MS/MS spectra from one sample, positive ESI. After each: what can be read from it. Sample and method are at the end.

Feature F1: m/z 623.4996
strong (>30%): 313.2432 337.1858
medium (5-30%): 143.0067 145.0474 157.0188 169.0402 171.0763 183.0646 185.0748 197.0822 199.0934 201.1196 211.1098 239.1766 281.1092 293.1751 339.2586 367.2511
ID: The ion is C41H67O4+. A better scan would help confirm this. Much of the strong signal is not assigned to this ion. Elutes at 24.0 min.

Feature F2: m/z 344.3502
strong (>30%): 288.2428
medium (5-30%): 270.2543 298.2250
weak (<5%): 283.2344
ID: Ion formula probably C21H46NO2+. Much of the strong signal is not assigned to this ion. Elutes at 23.9 min.

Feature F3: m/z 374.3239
strong (>30%): 90.0546 [C3H8NO2+] 95.0851 [C7H11+] 97.1007 [C7H13+] 109.1006 [C8H13+] 123.1162 [C9H15+] 129.0904 [C7H13O2+] 132.0648 [C5H10NO3+] 266.2826 [C18H36N+ loss of C3H8O4] 284.2927 [C18H38NO+ loss of C3H6O3] 294.3139 [C20H40N+ loss of CH4O4] 310.2722 [C19H36NO2+ loss of C2H8O2] 328.2828 [C19H38NO3+ loss of C2H6O] 338.3038 [C21H40NO2+ loss of 2 H2O] 356.3148 [C21H42NO3+ loss of H2O]
medium (5-30%): 102.0543 [C4H8NO2+] 111.1165 [C8H15+] 270.2761 [C17H36NO+ loss of C4H8O3] 271.2817
ID: Probably Cer 21:0;O3, C21H43NO4, as [M+H]+. Elutes at 23.1 min.

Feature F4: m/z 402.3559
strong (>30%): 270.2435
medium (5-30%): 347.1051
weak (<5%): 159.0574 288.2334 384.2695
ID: Ion formula probably C23H48NO4+. A better scan would help confirm this. Elutes at 22.7 min.

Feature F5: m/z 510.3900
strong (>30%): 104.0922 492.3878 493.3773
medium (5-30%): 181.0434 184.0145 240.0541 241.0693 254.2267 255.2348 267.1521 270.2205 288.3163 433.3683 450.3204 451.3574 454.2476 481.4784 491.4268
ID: Ion formula probably C26H57NO6P+. A better scan would help confirm this. Elutes at 23.2 min.

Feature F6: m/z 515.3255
strong (>30%): 403.2014 [C23H32O4P+ loss of C8H16] 441.2535 [C27H38O3P+ loss of C4H10O] 459.2634 [C27H40O4P+ loss of C4H8]
medium (5-30%): 270.2778 347.1391 [C19H24O4P+ loss of C12H24] 385.1909 [C23H30O3P+ loss of C8H18O] 515.3245 [C31H48O4P+ (precursor)]
ID: Ion formula probably C31H48O4P+. Elutes at 24.4 min.

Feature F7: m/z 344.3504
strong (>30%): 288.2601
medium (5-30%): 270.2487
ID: Ion formula probably C21H46NO2+. Much of the strong signal is not assigned to this ion. Elutes at 22.9 min.

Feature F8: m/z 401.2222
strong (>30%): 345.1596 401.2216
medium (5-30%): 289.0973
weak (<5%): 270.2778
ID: Formula candidates: C24H34O3P+ (score 0.17, explains 90%); C14H33N4O9+ (score 0.10, explains 90%). Precursor loses C4H8 to 345.1596. Elutes at 24.5 min.

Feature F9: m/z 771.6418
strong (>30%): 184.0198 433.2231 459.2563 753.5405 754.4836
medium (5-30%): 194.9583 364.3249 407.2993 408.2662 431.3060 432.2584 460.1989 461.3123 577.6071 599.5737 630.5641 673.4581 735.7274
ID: Ion formula probably C44H87N2O8+. Much of the strong signal is not assigned to this ion. Elutes at 24.0 min.

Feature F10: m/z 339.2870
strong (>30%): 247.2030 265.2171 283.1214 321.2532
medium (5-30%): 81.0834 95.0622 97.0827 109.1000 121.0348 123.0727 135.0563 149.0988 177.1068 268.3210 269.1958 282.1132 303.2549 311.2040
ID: Ion formula probably C21H39O3+. Much of the strong signal is not assigned to this ion. Elutes at 23.9 min.

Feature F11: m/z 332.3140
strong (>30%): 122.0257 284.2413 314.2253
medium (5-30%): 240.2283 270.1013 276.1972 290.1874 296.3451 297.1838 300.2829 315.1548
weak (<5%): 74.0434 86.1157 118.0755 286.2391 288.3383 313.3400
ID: Ion formula probably C19H42NO3+. A better scan would help confirm this. Elutes at 23.3 min.

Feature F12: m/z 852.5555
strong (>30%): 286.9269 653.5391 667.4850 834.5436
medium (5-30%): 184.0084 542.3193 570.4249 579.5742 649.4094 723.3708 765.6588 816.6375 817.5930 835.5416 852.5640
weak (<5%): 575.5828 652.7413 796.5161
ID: Ion formula probably C43H83NO13P+. A better scan would help confirm this. Elutes at 24.3 min.

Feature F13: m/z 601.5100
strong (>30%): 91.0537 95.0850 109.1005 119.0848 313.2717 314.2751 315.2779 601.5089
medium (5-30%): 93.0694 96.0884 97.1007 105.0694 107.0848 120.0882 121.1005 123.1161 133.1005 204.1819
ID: Fragments with one fitting formula: 133.1005 C10H13+, 123.1161 C9H15+, 121.1005 C9H13+, 119.0848 C9H11+, 109.1005 C8H13+, 107.0848 C8H11+, 105.0694 C8H9+, 97.1007 C7H13+, 95.0850 C7H11+, 93.0694 C7H9+, 91.0537 C7H7+. Elutes at 24.5 min.

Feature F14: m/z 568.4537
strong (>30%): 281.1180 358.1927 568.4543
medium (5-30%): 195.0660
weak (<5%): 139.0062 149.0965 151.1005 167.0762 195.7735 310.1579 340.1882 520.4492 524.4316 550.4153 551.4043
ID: Ion formula probably C33H62NO6+. A better scan would help confirm this. Elutes at 23.3 min.

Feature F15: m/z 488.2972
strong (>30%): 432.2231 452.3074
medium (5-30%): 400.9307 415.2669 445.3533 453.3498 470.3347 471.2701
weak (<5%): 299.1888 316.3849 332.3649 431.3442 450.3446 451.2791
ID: Ion formula probably C28H42NO6+. A better scan would help confirm this. Much of the strong signal is not assigned to this ion. Elutes at 23.1 min.

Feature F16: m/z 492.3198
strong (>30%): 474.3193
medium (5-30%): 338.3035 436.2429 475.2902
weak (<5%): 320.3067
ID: Ion formula probably C28H47NO4P+. Another ion of the same compound would help confirm this. Much of the strong signal is not assigned to this ion. Elutes at 23.7 min.

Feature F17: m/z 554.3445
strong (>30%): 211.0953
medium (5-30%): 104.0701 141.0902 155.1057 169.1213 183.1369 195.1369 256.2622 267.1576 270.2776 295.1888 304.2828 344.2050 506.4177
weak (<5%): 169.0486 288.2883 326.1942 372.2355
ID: Formula candidates: C33H48NO6+ (score 0.29, explains 92%). Fragments with one fitting formula: 104.0701 C4H10NO2+. Elutes at 23.7 min.

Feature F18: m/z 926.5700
strong (>30%): 666.5413 908.6033
medium (5-30%): 259.1699 287.0063 629.3840 665.5540 [C37H77O9+] 684.7141 741.3781 [C37H60NO12P+•] 750.6342 772.4141 835.5963 853.5098 867.4249 870.4018 891.4132 899.4327 909.5975 917.5017
ID: Ion formula probably C49H85NO13P+. A better scan would help confirm this. Elutes at 24.3 min.

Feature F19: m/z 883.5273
strong (>30%): 623.4952
medium (5-30%): 313.2009 [C17H29O5+] 367.2245
weak (<5%): 293.1632 311.1769 624.2337 641.6109 865.4951
ID: Probably PI 38:6, C47H79O13P, as [M+H]+. A better scan would help confirm this. Elutes at 24.1 min.

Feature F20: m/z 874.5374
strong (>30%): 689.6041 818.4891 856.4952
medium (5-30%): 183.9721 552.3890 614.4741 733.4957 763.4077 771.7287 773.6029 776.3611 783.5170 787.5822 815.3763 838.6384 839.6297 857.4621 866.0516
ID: Ion formula probably C45H81NO13P+. Another ion of the same compound would help confirm this. Elutes at 23.4 min.

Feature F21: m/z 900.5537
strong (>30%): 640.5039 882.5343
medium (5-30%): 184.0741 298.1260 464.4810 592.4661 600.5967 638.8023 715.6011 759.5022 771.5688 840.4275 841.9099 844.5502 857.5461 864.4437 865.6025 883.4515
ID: Ion formula probably C47H83NO13P+. Another ion of the same compound would help confirm this. Elutes at 24.0 min.

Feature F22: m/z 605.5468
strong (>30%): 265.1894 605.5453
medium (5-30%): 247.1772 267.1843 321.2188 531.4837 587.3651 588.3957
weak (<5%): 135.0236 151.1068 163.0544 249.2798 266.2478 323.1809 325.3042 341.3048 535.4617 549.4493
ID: The ion is C39H73O4+. A better scan would help confirm this. Elutes at 22.8 min.

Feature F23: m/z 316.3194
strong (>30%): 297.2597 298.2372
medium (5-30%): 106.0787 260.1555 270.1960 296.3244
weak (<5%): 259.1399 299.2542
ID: Ion formula probably C19H42NO2+. A better scan would help confirm this. Elutes at 24.3 min.

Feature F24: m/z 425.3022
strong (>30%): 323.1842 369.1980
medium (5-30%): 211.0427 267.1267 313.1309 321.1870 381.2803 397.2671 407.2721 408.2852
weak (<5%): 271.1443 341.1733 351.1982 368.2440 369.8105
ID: Ion formula probably C28H41O3+. A better scan would help confirm this. Much of the strong signal is not assigned to this ion. Elutes at 23.5 min.

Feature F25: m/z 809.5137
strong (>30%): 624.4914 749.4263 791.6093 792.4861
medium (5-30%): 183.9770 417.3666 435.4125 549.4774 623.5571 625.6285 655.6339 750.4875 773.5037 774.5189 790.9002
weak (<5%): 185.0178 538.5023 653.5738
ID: Ion formula probably C41H78O13P+. A better scan would help confirm this. Elutes at 24.2 min.

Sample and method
Organism: Homo sapiens
Instrument: LTQ Orbitrap Velos
Preparation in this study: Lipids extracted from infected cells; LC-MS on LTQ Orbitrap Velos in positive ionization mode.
Dose: MOI 5
Time: 36 h post-infection
Strain: 2B4
Material: cells
Treatment: mock infection
Method: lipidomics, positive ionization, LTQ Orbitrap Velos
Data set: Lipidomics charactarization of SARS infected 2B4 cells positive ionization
